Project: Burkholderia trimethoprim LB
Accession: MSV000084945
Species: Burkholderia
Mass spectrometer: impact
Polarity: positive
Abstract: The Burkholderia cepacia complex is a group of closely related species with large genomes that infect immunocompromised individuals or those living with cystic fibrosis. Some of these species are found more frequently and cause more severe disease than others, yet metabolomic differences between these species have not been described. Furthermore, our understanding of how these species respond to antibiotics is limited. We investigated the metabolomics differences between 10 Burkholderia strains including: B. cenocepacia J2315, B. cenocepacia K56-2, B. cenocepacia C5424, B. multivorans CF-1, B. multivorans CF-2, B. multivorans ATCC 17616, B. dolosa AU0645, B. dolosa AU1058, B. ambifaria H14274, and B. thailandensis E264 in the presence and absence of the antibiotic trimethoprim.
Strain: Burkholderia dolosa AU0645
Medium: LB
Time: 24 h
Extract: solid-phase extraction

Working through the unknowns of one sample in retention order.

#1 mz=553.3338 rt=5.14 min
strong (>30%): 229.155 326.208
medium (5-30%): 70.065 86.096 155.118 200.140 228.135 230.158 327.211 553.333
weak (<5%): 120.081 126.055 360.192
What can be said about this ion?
[M+H]+ of C26H44N6O7; a weak lead is CCC(C)C(NC(=O)C(N)CC(N)=O)C(=O)N1CCCC1C(=O)N1CCCC1C(=O)NC(CC(C)C)C(=O)O or something close to it. Confidence 0.53.
Peak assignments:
- 553.333 = precursor
- 360.192 = C19H26N3O4+
- 326.208 = C16H28N3O4+
- 229.155 = C11H21N2O3+
- 228.135 = C10H18N3O3+
- 200.140 = C9H18N3O2+
- 155.118 = C8H15N2O+
- 126.055 = C6H8NO2+
- 86.096 = C5H12N+
- 70.065 = C4H8N+
Possible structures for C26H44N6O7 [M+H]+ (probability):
- CCC(C)C(NC(=O)C(N)CC(N)=O)C(=O)N1CCCC1C(=O)N1CCCC1C(=O)NC(CC(C)C)C(=O)O, p=30%
- CCC(C)C(NC(=O)C1CCCN1C(=O)C1CCCN1C(=O)C(NC(=O)C(N)CC(N)=O)C(C)CC)C(=O)O (in silico), p=10%
- something else, p=60%

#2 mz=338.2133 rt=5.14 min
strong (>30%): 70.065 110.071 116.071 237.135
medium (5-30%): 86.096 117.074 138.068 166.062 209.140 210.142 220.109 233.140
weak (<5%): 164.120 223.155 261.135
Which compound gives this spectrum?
Fragments with one fitting formula: 116.071 C5H10NO2+, 110.071 C5H8N3+, 86.096 C5H12N+, 70.065 C4H8N+.

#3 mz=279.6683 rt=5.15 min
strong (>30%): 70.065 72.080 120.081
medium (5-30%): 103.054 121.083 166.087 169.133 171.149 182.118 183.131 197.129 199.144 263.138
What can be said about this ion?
Fragments with one fitting formula: 70.065 C4H8N+.

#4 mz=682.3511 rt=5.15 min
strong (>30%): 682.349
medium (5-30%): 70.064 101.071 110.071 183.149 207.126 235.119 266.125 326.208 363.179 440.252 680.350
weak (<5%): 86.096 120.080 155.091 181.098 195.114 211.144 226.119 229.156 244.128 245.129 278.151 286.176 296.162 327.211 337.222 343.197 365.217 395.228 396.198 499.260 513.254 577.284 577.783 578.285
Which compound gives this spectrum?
Fragments with one fitting formula: 101.071 C4H9N2O+.

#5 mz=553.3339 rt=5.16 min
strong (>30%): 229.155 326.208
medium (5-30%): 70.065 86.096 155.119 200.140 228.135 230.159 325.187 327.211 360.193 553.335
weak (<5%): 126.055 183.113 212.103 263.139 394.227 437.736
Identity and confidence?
[M+H]+ of C26H44N6O7; a weak lead is CCC(C)C(NC(=O)C(N)CC(N)=O)C(=O)N1CCCC1C(=O)N1CCCC1C(=O)NC(CC(C)C)C(=O)O or something close to it. Confidence 0.53.
Peak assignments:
- 553.335 = precursor
- 326.208 = C16H28N3O4+
- 325.187 = C15H25N4O4+
- 263.139 = C14H19N2O3+
- 229.155 = C11H21N2O3+
- 228.135 = C10H18N3O3+
- 212.103 = C9H14N3O3+
- 200.140 = C9H18N3O2+
- 183.113 = C9H15N2O2+
- 155.119 = C8H15N2O+
- 126.055 = C6H8NO2+
- 86.096 = C5H12N+
- 70.065 = C4H8N+
Possible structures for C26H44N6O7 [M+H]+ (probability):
- CCC(C)C(NC(=O)C(N)CC(N)=O)C(=O)N1CCCC1C(=O)N1CCCC1C(=O)NC(CC(C)C)C(=O)O, p=30%
- CCC(C)C(NC(=O)C1CCCN1C(=O)C1CCCN1C(=O)C(NC(=O)C(N)CC(N)=O)C(C)CC)C(=O)O (in silico), p=10%
- something else, p=60%

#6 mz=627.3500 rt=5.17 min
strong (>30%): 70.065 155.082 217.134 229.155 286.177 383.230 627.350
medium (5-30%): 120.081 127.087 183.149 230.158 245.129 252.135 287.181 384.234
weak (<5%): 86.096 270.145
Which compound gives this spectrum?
[M+H]+ of C32H46N6O7; probably Isoleucine, L-prolyl-phenylalanyl-prolylglycyl-prolyl-, CCC(C)C(NC(=O)C1CCCN1C(=O)CNC(=O)C1CCCN1C(=O)C(Cc1ccccc1)NC(=O)C1CCCN1)C(=O)O or a near isomer. Class: Polypeptides. Confidence 0.70.
Peak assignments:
- 627.350 = precursor
- 383.230 = C18H31N4O5+
- 286.177 = C13H24N3O4+
- 270.145 = C12H20N3O4+
- 252.135 = C12H18N3O3+
- 245.129 = C14H17N2O2+
- 229.155 = C11H21N2O3+
- 217.134 = C13H17N2O+
- 183.149 = C10H19N2O+
- 155.082 = C7H11N2O2+
- 127.087 = C6H11N2O+
- 86.096 = C5H12N+
- 70.065 = C4H8N+
Possible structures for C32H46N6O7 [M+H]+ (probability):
- Isoleucine, L-prolyl-phenylalanyl-prolylglycyl-prolyl-, CCC(C)C(NC(=O)C1CCCN1C(=O)CNC(=O)C1CCCN1C(=O)C(Cc1ccccc1)NC(=O)C1CCCN1)C(=O)O, p=70%
- CC(C)CC(NC(=O)C1CCCN1C(=O)CNC(=O)C1CCCN1C(=O)C(Cc1ccccc1)NC(=O)C1CCCN1)C(=O)O (in silico), p=3%
- something else, p=27%

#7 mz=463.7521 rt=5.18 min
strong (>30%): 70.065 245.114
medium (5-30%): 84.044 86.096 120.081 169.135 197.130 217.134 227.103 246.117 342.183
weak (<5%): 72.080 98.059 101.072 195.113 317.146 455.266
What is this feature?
Fragments with one fitting formula: 86.096 C5H12N+, 84.044 C4H6NO+.

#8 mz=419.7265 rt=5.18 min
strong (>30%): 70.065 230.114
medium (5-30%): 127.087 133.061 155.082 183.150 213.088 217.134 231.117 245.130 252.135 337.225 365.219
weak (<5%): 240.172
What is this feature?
Fragments with one fitting formula: 155.082 C7H11N2O2+, 127.087 C6H11N2O+.

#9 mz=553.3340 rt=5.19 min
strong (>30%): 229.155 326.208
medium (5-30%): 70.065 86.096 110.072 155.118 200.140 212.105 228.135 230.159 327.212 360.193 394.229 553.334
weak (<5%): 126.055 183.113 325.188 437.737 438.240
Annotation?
[M+H]+ of C26H44N6O7; a weak lead is CCC(C)C(NC(=O)C(N)CC(N)=O)C(=O)N1CCCC1C(=O)N1CCCC1C(=O)NC(CC(C)C)C(=O)O or something close to it. Confidence 0.53.
Peak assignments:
- 553.334 = precursor
- 438.240 = C25H32N3O4+
- 394.229 = C15H32N5O7+
- 326.208 = C16H28N3O4+
- 325.188 = C15H25N4O4+
- 229.155 = C11H21N2O3+
- 228.135 = C10H18N3O3+
- 200.140 = C9H18N3O2+
- 183.113 = C9H15N2O2+
- 155.118 = C8H15N2O+
- 126.055 = C6H8NO2+
- 110.072 = C5H8N3+
- 86.096 = C5H12N+
- 70.065 = C4H8N+
Possible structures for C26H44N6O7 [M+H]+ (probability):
- CCC(C)C(NC(=O)C(N)CC(N)=O)C(=O)N1CCCC1C(=O)N1CCCC1C(=O)NC(CC(C)C)C(=O)O, p=30%
- CCC(C)C(NC(=O)C1CCCN1C(=O)C1CCCN1C(=O)C(NC(=O)C(N)CC(N)=O)C(C)CC)C(=O)O (in silico), p=10%
- something else, p=60%

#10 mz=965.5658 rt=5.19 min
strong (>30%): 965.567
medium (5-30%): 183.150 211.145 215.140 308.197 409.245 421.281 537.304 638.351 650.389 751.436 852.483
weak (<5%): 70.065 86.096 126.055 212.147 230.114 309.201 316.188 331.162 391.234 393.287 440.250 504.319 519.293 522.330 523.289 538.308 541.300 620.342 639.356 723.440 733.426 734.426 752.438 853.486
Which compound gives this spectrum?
[M+H]+ of C45H76N10O13; a weak lead is CCC(C)C(N)C(=O)N1CCCC1C(=O)N1CCCC1C(=O)NC(CC(C)C)C(=O)NC(C(=O)NC(CCC(N)=O)C(=O)NC(C(=O)N1CCCC1C(=O)NC(C(=O)O)C(C)C)C(C)O)C(C)O or something close to it. Class: Polypeptides. Confidence 0.52.
Peak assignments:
- 965.567 = precursor
- 852.483 = C39H66N9O12+
- 409.245 = C20H33N4O5+
- 393.287 = C21H37N4O3+
- 316.188 = C15H22N7O+
- 308.197 = C16H26N3O3+
- 215.140 = C10H19N2O3+
- 211.145 = C11H19N2O2+
- 183.150 = C10H19N2O+
- 126.055 = C6H8NO2+
- 86.096 = C5H12N+
- 70.065 = C4H8N+
Possible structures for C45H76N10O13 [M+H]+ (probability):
- CCC(C)C(N)C(=O)N1CCCC1C(=O)N1CCCC1C(=O)NC(CC(C)C)C(=O)NC(C(=O)NC(CCC(N)=O)C(=O)NC(C(=O)N1CCCC1C(=O)NC(C(=O)O)C(C)C)C(C)O)C(C)O, p=52%
- something else, p=48%

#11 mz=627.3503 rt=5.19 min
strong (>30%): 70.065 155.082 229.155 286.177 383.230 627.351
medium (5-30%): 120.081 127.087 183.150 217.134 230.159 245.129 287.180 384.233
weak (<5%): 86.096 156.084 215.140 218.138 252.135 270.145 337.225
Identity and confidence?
[M+H]+ of C32H46N6O7; probably Isoleucine, L-prolyl-phenylalanyl-prolylglycyl-prolyl-, CCC(C)C(NC(=O)C1CCCN1C(=O)CNC(=O)C1CCCN1C(=O)C(Cc1ccccc1)NC(=O)C1CCCN1)C(=O)O or a near isomer. Confidence 0.70.
Peak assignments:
- 627.351 = precursor
- 383.230 = C18H31N4O5+
- 270.145 = C12H20N3O4+
- 252.135 = C12H18N3O3+
- 245.129 = C14H17N2O2+
- 229.155 = C11H21N2O3+
- 217.134 = C13H17N2O+
- 183.150 = C10H19N2O+
- 155.082 = C7H11N2O2+
- 127.087 = C6H11N2O+
- 86.096 = C5H12N+
- 70.065 = C4H8N+
Possible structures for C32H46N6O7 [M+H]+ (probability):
- Isoleucine, L-prolyl-phenylalanyl-prolylglycyl-prolyl-, CCC(C)C(NC(=O)C1CCCN1C(=O)CNC(=O)C1CCCN1C(=O)C(Cc1ccccc1)NC(=O)C1CCCN1)C(=O)O, p=70%
- CC(C)CC(NC(=O)C1CCCN1C(=O)CNC(=O)C1CCCN1C(=O)C(Cc1ccccc1)NC(=O)C1CCCN1)C(=O)O (in silico), p=3%
- something else, p=27%

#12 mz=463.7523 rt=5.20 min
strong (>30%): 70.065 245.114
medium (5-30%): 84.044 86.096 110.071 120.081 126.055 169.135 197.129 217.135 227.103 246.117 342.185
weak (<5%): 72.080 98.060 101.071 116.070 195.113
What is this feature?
Fragments with one fitting formula: 126.055 C6H8NO2+, 110.071 C5H8N3+, 86.096 C5H12N+, 84.044 C4H6NO+.

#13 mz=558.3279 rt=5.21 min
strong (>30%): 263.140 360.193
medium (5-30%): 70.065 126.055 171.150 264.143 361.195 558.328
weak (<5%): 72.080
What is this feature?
[M+H]+ of C29H43N5O6; probably CC(C)C(N)C(=O)NC(C(=O)N1CCCC1C(=O)N1CCCC1C(=O)NC(Cc1ccccc1)C(=O)O)C(C)C or a near isomer. Class: Polypeptides. Confidence 0.79.
Peak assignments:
- 558.328 = precursor
- 360.193 = C19H26N3O4+
- 263.140 = C14H19N2O3+
- 171.150 = C9H19N2O+
- 126.055 = C6H8NO2+
- 72.080 = C4H10N+
- 70.065 = C4H8N+
Possible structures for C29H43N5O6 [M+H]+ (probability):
- CC(C)C(N)C(=O)NC(C(=O)N1CCCC1C(=O)N1CCCC1C(=O)NC(Cc1ccccc1)C(=O)O)C(C)C, p=79%
- something else, p=21%

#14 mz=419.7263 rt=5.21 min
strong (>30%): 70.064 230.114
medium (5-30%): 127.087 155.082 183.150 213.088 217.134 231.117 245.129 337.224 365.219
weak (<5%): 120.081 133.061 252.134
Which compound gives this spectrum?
Fragments with one fitting formula: 155.082 C7H11N2O2+, 127.087 C6H11N2O+.

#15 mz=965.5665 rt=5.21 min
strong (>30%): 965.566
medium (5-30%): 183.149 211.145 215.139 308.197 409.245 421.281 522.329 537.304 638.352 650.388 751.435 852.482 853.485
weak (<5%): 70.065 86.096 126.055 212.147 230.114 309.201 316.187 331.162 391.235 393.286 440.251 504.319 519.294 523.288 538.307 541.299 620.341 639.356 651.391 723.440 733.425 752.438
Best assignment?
[M+H]+ of C45H76N10O13; a weak lead is CCC(C)C(N)C(=O)N1CCCC1C(=O)N1CCCC1C(=O)NC(CC(C)C)C(=O)NC(C(=O)NC(CCC(N)=O)C(=O)NC(C(=O)N1CCCC1C(=O)NC(C(=O)O)C(C)C)C(C)O)C(C)O or something close to it. Confidence 0.52.
Peak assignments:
- 965.566 = precursor
- 852.482 = C39H66N9O12+
- 751.435 = C35H59N8O10+
- 620.341 = C29H46N7O8+
- 393.286 = C21H37N4O3+
- 316.187 = C14H26N3O5+
- 308.197 = C16H26N3O3+
- 215.139 = C10H19N2O3+
- 211.145 = C11H19N2O2+
- 183.149 = C10H19N2O+
- 126.055 = C6H8NO2+
- 86.096 = C5H12N+
- 70.065 = C4H8N+
Possible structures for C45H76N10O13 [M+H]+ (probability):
- CCC(C)C(N)C(=O)N1CCCC1C(=O)N1CCCC1C(=O)NC(CC(C)C)C(=O)NC(C(=O)NC(CCC(N)=O)C(=O)NC(C(=O)N1CCCC1C(=O)NC(C(=O)O)C(C)C)C(C)O)C(C)O, p=52%
- something else, p=48%

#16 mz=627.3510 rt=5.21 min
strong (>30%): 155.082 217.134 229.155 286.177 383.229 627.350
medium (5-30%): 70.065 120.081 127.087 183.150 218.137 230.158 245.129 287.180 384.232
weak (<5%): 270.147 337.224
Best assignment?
[M+H]+ of C32H46N6O7; probably Isoleucine, L-prolyl-phenylalanyl-prolylglycyl-prolyl-, CCC(C)C(NC(=O)C1CCCN1C(=O)CNC(=O)C1CCCN1C(=O)C(Cc1ccccc1)NC(=O)C1CCCN1)C(=O)O or a near isomer. Confidence 0.70.
Peak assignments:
- 627.350 = precursor
- 383.229 = C18H31N4O5+
- 337.224 = C17H29N4O3+
- 286.177 = C13H24N3O4+
- 245.129 = C14H17N2O2+
- 229.155 = C11H21N2O3+
- 217.134 = C13H17N2O+
- 183.150 = C10H19N2O+
- 155.082 = C7H11N2O2+
- 127.087 = C6H11N2O+
- 70.065 = C4H8N+
Possible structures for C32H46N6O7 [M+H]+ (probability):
- Isoleucine, L-prolyl-phenylalanyl-prolylglycyl-prolyl-, CCC(C)C(NC(=O)C1CCCN1C(=O)CNC(=O)C1CCCN1C(=O)C(Cc1ccccc1)NC(=O)C1CCCN1)C(=O)O, p=70%
- CC(C)CC(NC(=O)C1CCCN1C(=O)CNC(=O)C1CCCN1C(=O)C(Cc1ccccc1)NC(=O)C1CCCN1)C(=O)O (in silico), p=3%
- something else, p=27%
